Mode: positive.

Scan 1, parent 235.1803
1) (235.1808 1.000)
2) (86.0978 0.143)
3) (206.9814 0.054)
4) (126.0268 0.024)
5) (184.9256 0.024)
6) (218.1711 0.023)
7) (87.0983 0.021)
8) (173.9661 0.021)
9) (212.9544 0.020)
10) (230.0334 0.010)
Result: Ion C14H23N2O+, likely [M+H]+ of C14H22N2O; structure open. Observed at 2.4 min.

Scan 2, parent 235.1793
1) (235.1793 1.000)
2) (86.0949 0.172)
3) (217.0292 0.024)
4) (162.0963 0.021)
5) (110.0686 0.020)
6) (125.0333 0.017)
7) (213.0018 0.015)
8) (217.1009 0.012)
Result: Ion formula C14H23N2O+; adduct and structure open. A better scan would help confirm this. Observed at 2.5 min.

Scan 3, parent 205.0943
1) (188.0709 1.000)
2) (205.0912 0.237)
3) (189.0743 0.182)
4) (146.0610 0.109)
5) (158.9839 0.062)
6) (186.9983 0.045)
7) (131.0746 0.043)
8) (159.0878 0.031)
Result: Best ion formula, uncertain: C9H14N2NaO2+. This ion alone may not settle the call. Observed at 1.7 min.

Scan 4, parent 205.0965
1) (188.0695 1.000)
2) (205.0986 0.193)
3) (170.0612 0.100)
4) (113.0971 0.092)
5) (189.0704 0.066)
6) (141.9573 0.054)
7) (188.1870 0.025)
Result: [M+H]+ of C11H12N2O2, probably Tryptophan, NC(Cc1c[nH]c2ccccc12)C(=O)O. Likely class: Indoles and derivatives. Estimated probability 0.76. Observed at 1.7 min.
Structure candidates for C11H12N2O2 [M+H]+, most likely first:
0.76 Tryptophan, NC(Cc1c[nH]c2ccccc12)C(=O)O
0.24 none of these
Fragment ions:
170.0612 C11H8NO+ (loss of H2O + NH3)
188.0695 C11H10NO2+ (loss of NH3)
205.0986 C11H13N2O2+ precursor

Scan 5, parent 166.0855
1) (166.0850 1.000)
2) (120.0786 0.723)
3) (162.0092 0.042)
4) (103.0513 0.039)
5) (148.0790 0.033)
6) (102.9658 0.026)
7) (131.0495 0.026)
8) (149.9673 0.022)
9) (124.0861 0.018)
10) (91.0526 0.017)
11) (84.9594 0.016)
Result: Best ion formula, uncertain: C9H12NO2+. A better scan would help confirm this. Observed at 0.8 min.

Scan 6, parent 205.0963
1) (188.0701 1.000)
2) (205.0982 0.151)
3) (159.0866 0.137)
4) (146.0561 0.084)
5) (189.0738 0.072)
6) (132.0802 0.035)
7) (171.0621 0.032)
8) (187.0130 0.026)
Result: [M+H]+ of C11H12N2O2; best candidate, uncertain: Tryptophan, NC(Cc1c[nH]c2ccccc12)C(=O)O. A better scan would help confirm this. Estimated probability 0.66. Observed at 1.8 min.
Structure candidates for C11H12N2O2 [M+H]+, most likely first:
0.66 Tryptophan, NC(Cc1c[nH]c2ccccc12)C(=O)O
0.04 2-(1H-indol-3-ylmethylamino)acetic acid, O=C(O)CNCc1c[nH]c2ccccc12
0.30 none of these
Fragment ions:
188.0701 C11H10NO2+ (loss of NH3)
205.0982 C11H13N2O2+ precursor

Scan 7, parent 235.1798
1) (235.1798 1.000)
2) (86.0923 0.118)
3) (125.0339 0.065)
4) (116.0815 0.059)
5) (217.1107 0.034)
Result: Best ion formula, uncertain: C14H23N2O+. Observed at 2.1 min.

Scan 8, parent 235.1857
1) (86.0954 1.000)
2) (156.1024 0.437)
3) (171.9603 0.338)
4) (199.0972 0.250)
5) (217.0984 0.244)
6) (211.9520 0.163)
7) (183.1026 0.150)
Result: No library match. No confident formula. Observed at 1.4 min.

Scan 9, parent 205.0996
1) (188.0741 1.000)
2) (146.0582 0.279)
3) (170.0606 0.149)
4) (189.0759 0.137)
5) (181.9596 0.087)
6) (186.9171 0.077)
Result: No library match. Formula candidates: C8H17N2O2S+, score 0.33. Neutral losses: NH3 to 188.0741. Observed at 1.7 min.

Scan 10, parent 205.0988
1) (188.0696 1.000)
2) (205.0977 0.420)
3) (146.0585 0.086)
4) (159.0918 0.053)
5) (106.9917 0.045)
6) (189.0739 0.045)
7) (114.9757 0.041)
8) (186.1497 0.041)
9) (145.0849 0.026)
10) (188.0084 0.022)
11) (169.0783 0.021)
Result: [M+H]+ of C11H12N2O2; best candidate, uncertain: Tryptophan, NC(Cc1c[nH]c2ccccc12)C(=O)O. A better scan would help confirm this. Estimated probability 0.63. Observed at 1.7 min.
Structure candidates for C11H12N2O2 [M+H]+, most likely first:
0.63 Tryptophan, NC(Cc1c[nH]c2ccccc12)C(=O)O
0.04 2-(1H-indol-3-ylmethylamino)acetic acid, O=C(O)CNCc1c[nH]c2ccccc12
0.33 none of these
Fragment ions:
159.0918 C10H11N2+ (loss of CH2O2)
188.0696 C11H10NO2+ (loss of NH3)
205.0977 C11H13N2O2+ precursor

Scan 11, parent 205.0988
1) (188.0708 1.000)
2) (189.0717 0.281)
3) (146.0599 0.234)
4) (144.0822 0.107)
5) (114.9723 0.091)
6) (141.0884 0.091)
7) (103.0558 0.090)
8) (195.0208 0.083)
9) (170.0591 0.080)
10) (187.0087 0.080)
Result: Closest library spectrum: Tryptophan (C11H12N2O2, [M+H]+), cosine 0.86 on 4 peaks; too weak to name it. No confident formula. Observed at 1.6 min.

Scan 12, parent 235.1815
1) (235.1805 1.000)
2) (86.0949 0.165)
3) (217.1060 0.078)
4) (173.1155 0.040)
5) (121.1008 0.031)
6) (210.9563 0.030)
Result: Best ion formula, uncertain: C14H23N2O+. A better scan would help confirm this. Observed at 2.9 min.

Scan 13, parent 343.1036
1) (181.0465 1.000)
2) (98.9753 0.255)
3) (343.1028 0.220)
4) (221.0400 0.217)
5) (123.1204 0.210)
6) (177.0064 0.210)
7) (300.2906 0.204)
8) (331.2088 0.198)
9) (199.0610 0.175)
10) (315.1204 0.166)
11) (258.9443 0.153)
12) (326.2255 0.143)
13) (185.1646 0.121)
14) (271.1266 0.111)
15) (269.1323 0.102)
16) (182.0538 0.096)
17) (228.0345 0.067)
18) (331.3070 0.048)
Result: Ion formula C15H19O9+; adduct and structure open. A better scan would help confirm this. Some main peaks are unassigned, so the spectrum may be mixed. Observed at 3.0 min.

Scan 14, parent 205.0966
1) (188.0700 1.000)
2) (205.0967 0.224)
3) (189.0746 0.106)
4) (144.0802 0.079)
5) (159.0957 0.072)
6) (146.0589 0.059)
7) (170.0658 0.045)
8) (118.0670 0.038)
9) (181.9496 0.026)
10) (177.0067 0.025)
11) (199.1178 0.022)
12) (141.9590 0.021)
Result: [M+H]+ of C11H12N2O2, probably Tryptophan, NC(Cc1c[nH]c2ccccc12)C(=O)O. Likely class: Indoles and derivatives. A better scan would help confirm this. Estimated probability 0.72. Observed at 1.8 min.
Structure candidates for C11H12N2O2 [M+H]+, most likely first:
0.72 Tryptophan, NC(Cc1c[nH]c2ccccc12)C(=O)O
0.28 none of these
Fragment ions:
144.0802 C10H10N+ (loss of CH3NO2)
146.0589 C9H8NO+ (loss of C2H5NO)
188.0700 C11H10NO2+ (loss of NH3)
205.0967 C11H13N2O2+ precursor

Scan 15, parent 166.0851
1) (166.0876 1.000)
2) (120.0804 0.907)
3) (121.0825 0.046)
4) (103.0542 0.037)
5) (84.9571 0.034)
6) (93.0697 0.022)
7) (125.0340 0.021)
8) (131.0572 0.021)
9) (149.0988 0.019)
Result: [M+H]+ of C9H11NO2, probably Phenylalanine, NC(Cc1ccccc1)C(=O)O. Likely class: Carboxylic acids and derivatives. A better scan would help confirm this. Estimated probability 0.83. Observed at 0.9 min.
Structure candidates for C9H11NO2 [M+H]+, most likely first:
0.83 Phenylalanine, NC(Cc1ccccc1)C(=O)O
0.17 none of these
Fragment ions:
103.0542 C8H7+ (loss of CH5NO2)
120.0804 C8H10N+ phenylalanine immonium
166.0876 C9H12NO2+ precursor

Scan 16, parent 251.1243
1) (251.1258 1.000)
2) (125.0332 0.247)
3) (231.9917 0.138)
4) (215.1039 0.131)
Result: Best ion formula, uncertain: C12H20NaO4+. A better scan would help confirm this. Observed at 2.4 min.

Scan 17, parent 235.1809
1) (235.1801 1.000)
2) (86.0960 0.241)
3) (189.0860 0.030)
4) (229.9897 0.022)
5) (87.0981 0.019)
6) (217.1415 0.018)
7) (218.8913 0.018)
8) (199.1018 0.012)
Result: Ion C14H23N2O+, likely [M+H]+ of C14H22N2O; structure open. Estimated probability 0.85. Observed at 2.5 min.
Fragment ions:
86.0960 C5H12N+ (loss of C9H11NO)
235.1801 C14H23N2O+ precursor

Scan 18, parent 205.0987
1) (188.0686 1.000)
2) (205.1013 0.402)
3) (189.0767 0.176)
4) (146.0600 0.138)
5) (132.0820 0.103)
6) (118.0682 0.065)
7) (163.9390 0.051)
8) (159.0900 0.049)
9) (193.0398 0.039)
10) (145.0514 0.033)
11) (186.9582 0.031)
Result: Ion formula C11H13N2O2+; adduct and structure open. A better scan would help confirm this. Observed at 1.7 min.

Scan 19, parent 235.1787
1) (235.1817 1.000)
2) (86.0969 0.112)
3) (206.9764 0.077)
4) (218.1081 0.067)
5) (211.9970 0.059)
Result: Best ion formula, uncertain: C14H23N2O+. Observed at 0.9 min.

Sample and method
Sample origin: Homo sapiens
MS platform: maXis
Preparation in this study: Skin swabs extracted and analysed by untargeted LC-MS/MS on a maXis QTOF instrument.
Sample metadata: clinical group: psoriasis; material: skin swab
Project: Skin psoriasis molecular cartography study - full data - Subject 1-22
Tags: Skin, Psoriasis
MassIVE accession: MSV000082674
